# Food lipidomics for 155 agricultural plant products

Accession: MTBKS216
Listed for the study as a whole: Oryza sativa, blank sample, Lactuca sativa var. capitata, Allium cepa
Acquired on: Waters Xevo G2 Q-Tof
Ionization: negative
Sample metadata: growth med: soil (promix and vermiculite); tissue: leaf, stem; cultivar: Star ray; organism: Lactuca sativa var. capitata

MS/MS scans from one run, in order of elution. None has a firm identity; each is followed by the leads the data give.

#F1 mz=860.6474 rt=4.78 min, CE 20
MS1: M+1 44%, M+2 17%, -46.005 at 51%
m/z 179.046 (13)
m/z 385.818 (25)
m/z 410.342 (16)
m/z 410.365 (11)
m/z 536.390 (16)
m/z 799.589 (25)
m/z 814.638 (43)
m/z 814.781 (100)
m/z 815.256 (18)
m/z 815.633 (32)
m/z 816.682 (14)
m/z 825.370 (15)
Best ion formula, uncertain: C47H90NO12-. Much of the strong signal is not assigned to this ion.

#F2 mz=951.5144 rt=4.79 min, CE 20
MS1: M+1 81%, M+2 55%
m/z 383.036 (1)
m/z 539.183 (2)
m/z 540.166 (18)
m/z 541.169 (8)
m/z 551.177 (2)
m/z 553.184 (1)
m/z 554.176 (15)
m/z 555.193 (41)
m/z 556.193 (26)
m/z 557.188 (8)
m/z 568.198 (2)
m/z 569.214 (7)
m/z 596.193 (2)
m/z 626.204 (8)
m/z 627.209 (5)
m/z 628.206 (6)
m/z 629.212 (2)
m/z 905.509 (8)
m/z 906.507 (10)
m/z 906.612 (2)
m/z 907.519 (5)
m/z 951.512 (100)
Losses from the precursor: CO2 to 907.519, CH2O2 to 905.509.

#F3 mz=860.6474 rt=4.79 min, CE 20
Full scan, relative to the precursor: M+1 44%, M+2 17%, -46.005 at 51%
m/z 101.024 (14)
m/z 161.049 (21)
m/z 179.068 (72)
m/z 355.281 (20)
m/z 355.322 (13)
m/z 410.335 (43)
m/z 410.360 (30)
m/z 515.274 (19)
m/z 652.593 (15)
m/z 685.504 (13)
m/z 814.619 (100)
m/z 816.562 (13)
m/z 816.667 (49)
Best ion formula, uncertain: C47H90NO12-.

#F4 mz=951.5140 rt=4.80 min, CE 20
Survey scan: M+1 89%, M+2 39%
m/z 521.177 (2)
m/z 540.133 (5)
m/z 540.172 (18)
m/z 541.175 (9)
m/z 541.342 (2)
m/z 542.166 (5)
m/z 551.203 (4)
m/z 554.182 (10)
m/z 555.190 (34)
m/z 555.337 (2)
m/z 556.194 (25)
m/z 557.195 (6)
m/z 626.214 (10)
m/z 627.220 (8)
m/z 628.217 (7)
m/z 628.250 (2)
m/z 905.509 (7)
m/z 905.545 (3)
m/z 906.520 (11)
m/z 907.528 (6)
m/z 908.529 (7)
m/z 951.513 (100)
Losses from the precursor: CO2 to 907.528, CH2O2 to 905.509.

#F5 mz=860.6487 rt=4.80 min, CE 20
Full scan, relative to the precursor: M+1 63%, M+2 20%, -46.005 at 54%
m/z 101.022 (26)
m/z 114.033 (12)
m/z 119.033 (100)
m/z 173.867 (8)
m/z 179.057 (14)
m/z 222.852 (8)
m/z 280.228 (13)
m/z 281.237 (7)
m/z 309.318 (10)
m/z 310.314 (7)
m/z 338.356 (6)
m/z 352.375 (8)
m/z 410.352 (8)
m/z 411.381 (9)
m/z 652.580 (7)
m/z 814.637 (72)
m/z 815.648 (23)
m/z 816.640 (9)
Ion formula C47H90NO12-; adduct and structure open.
Peak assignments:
814.637 C46H88NO10- (CH2O2 lost)
411.381 C26H51O3-
310.314 C20H40NO-
309.318 C21H41O-
280.228 C17H30NO2-
179.057 C6H11O6-

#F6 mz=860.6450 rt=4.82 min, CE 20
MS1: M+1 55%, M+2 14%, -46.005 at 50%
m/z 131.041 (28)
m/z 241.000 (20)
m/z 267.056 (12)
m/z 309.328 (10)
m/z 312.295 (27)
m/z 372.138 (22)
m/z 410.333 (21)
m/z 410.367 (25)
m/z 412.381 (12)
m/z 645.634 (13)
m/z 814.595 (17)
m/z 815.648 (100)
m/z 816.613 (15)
Ion formula C47H90NO12-; adduct and structure open. Likely class: Sphingolipids. This scan alone may not settle the call.
Peak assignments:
816.613 C45H86NO11- (C2H4O lost)
412.381 C25H50NO3-
410.367 C25H48NO3-
241.000 C9H5O8-

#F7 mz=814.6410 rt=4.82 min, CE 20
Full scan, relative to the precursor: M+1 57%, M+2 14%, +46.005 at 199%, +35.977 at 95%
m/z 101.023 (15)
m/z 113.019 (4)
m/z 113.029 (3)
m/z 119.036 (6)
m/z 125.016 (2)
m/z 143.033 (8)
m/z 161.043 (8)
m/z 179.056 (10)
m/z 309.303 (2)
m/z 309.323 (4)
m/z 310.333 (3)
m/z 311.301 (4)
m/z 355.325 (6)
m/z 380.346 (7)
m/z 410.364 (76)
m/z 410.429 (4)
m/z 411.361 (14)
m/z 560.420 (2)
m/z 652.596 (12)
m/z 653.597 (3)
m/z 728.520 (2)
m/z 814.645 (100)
Tentatively the lipid HexCer 40:1;O4 (C46H89NO10, [M-H]-).
Peak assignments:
814.645 precursor
411.361 C29H47O-
410.364 C25H48NO3-
179.056 C6H11O6-
119.036 C4H7O4-
101.023 C4H5O3-

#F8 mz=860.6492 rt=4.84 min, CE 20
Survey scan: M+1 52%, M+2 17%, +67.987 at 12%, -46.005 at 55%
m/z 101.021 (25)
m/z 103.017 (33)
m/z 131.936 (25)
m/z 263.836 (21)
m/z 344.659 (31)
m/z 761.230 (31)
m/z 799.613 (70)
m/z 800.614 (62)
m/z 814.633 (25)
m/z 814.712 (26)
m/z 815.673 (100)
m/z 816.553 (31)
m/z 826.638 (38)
Best ion formula, uncertain: C47H90NO12-. This scan alone may not settle the call. Much of the strong signal is not assigned to this ion.

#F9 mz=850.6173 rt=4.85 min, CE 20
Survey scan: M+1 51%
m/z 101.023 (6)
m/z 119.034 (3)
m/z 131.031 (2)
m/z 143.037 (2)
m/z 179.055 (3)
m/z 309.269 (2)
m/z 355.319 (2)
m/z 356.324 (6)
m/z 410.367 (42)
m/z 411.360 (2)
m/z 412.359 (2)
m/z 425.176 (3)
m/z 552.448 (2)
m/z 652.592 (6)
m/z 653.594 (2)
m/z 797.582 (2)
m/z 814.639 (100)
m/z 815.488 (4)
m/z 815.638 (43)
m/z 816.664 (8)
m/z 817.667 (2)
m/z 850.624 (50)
C46H89ClNO10-; most likely C46H89NO10 as [M+Cl]-. No structure assigned.
Peak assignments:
850.624 precursor
814.639 C46H88NO10- (HCl lost)
101.023 C4H5O3-

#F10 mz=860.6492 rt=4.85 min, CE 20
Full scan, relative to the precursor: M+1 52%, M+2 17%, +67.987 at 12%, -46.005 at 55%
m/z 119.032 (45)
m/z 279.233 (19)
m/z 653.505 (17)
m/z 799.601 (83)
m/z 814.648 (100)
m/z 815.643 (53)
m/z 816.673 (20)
Best ion formula, uncertain: C47H90NO12-.
Peak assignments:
814.648 C46H88NO10- (CH2O2 lost)
799.601 C45H83O11- (C2H7NO lost)
653.505 C38H69O8-
279.233 C18H31O2-

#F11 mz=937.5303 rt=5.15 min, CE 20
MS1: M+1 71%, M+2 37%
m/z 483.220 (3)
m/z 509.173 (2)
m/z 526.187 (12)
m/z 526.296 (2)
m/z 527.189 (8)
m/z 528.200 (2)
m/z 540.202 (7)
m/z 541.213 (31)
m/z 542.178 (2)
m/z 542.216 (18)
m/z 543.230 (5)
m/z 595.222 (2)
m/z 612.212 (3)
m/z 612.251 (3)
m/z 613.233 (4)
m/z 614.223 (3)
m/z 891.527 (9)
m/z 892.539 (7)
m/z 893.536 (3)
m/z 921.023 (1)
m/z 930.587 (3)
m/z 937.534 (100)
Losses from the precursor: CO2 to 893.536, CH2O2 to 891.527.

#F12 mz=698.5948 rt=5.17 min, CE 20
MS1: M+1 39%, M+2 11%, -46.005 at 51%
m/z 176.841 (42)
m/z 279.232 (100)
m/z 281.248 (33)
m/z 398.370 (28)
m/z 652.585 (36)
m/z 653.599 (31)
Best ion formula, uncertain: C41H80NO7-.
Peak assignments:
652.585 C40H78NO5- (CH2O2 lost)
281.248 C18H33O2-
279.232 C18H31O2-

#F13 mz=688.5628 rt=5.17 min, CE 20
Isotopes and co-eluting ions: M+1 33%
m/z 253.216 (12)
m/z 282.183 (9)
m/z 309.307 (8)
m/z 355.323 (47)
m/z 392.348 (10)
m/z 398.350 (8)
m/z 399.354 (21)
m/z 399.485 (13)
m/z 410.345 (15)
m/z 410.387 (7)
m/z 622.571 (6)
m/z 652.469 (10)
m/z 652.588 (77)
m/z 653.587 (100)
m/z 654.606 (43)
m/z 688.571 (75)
Likely inorganic or metal-containing ion.

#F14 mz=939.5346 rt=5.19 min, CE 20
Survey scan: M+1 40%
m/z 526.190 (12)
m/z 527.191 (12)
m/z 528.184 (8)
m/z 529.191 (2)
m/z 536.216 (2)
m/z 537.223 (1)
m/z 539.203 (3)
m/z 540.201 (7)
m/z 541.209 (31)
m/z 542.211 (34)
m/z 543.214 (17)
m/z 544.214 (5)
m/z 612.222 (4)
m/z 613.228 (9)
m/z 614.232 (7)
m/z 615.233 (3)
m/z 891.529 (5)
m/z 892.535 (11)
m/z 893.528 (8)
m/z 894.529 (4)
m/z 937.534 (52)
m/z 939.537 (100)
Losses from the precursor: CH2O2 to 893.528, CH4S to 891.529.

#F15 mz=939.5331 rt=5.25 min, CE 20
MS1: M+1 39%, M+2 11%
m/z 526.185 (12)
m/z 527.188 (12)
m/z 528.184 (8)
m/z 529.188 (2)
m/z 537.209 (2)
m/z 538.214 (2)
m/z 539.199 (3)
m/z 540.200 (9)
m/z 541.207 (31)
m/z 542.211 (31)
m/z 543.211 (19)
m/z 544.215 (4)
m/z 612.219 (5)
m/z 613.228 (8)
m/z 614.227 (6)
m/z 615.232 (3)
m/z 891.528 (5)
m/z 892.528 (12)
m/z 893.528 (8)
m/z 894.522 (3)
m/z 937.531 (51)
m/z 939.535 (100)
Losses from the precursor: CH2O2 to 893.528, CH4S to 891.528.
